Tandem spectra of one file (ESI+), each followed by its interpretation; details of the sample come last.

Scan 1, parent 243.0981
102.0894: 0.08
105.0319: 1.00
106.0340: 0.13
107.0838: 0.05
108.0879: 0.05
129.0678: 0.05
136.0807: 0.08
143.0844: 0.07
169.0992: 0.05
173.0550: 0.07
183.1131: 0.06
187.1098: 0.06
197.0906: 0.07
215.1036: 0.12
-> Losses from the precursor: CO to 215.1036. Low-mass fragments fit 169.0992 C13H13+, 143.0844 C11H11+, 107.0838 C8H11+. Tentative formulas, best first: C8H20O6P+ (41% of fragment height). Eluted at 360 s. Collision energy 17.

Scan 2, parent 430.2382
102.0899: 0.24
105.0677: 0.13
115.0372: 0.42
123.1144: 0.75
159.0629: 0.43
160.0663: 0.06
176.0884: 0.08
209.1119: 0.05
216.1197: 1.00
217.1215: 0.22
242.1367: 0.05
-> Ion formula probably C21H36NO8+. A better scan would help confirm this. Much of the strong signal is not assigned to this ion. Eluted at 357 s. Collision energy 32.

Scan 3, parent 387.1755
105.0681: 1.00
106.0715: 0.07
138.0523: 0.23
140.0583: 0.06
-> C22H27O6+; most likely C22H26O6 as [M+H]+. No structure assigned. Confidence 0.83. Eluted at 364 s. Collision energy 29.
Ranked candidates for C22H26O6 [M+H]+: Cc1ccc(C2OC3COC(c4ccc(C)cc4)OC3C(C(O)CO)O2)cc1 (55%); Cc1ccc(C2OCC(C(O)C(O)C3COC(c4ccc(C)cc4)O3)O2)cc1 (4%); other (41%)
Fragment ions: m/z 105.0681 C8H9+

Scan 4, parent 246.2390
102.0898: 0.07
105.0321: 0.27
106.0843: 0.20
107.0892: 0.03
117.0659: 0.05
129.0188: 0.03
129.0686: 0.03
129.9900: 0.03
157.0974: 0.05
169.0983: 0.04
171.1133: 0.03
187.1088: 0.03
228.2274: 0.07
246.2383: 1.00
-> Losses from the precursor: H2O to 228.2274. Eluted at 365 s. Collision energy 17.

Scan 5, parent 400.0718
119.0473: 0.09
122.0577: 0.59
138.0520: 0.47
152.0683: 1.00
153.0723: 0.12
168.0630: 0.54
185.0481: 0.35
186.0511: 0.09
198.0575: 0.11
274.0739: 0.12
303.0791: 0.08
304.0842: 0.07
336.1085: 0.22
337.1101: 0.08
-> Ion formula C16H16F2N3O5S+; adduct and structure open. Eluted at 355 s. Collision energy 30.

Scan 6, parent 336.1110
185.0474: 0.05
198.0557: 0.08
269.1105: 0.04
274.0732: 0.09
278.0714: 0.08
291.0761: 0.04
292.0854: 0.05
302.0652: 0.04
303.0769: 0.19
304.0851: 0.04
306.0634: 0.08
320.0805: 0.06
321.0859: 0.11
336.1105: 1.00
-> Losses from the precursor: CH4O to 304.0851. Eluted at 364 s. Collision energy 24.

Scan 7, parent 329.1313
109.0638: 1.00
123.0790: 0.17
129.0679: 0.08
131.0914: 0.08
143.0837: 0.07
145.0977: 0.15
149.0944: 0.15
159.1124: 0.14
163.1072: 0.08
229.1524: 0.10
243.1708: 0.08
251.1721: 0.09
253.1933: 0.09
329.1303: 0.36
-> Low-mass fragments fit 143.0837 C11H11+, 129.0679 C10H9+. Tentative formulas, best first: C14H21N2O7+ (65% of fragment height). Eluted at 366 s. Collision energy 24.

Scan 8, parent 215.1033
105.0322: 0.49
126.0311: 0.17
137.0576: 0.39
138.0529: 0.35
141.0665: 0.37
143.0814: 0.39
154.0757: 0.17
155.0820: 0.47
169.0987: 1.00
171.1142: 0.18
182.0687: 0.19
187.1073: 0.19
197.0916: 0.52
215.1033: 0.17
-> Ion formula probably C12H16NaO2+. Confidence 0.53. Eluted at 362 s. Collision energy 15.
Fragment ions: m/z 215.1033 precursor; m/z 197.0916 C12H14NaO+ loss of H2O; m/z 187.1073 C11H16NaO+ loss of CO; m/z 137.0576 C8H9O2+ loss of C4H7Na; m/z 105.0322 C7H5O+

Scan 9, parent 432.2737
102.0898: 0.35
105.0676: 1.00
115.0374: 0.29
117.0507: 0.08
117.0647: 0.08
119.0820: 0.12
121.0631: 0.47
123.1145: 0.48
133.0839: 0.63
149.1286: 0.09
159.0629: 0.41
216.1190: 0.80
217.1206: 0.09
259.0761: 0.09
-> Low-mass fragments fit 117.0647 C4H9N2O2+, 115.0374 C5H7O3+. Eluted at 367 s. Collision energy 32.

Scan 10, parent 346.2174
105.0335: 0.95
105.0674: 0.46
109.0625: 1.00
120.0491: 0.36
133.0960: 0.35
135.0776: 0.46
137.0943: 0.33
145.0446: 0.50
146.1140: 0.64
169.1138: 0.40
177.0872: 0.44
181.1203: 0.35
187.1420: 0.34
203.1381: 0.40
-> Low-mass fragments fit 133.0960 C5H13N2O2+. Eluted at 369 s. Collision energy 25.

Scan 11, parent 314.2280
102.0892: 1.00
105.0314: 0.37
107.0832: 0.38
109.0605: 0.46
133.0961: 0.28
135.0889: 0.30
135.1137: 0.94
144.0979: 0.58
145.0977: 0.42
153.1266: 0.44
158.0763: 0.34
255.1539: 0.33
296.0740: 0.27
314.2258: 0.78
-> Ion formula probably C15H33NNaO4+. Another ion of the same compound would help confirm this. Eluted at 364 s. Collision energy 23.

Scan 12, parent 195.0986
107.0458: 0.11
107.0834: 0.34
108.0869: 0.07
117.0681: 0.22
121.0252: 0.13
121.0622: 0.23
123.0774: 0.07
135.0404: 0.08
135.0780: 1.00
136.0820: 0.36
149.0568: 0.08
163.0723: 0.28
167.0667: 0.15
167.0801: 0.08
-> Ion formula probably C9H16NaO3+. The call may need more than this one scan. Eluted at 350 s. Collision energy 13.

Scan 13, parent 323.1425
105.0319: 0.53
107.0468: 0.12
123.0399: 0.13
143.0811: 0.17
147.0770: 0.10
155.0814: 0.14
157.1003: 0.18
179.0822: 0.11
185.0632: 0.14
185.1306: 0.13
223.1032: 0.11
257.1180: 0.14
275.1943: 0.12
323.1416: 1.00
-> Losses from the precursor: C6H12O6 to 143.0811. Low-mass fragments fit 157.1003 C12H13+. Eluted at 367 s. Collision energy 23.

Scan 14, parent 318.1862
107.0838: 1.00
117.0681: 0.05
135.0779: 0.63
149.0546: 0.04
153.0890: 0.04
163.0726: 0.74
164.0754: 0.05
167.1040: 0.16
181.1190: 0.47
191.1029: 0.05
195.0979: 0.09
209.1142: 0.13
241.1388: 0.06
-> Low-mass fragments fit 117.0681 C9H9+, 107.0838 C8H11+. Eluted at 350 s. Collision energy 23.

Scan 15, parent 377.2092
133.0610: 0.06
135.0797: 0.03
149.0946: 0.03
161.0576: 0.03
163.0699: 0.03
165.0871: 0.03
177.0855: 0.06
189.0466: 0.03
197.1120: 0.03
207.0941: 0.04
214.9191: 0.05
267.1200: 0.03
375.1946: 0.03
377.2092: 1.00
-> Low-mass fragments fit 135.0797 C9H11O+. Eluted at 353 s. Collision energy 28.

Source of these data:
Species: Homo sapiens
Mass spectrometer: Agilent 6550 QTOF
Clinical group: unexplained infertility
Material: follicular fluid
Method: RPLC positive mode
Sample: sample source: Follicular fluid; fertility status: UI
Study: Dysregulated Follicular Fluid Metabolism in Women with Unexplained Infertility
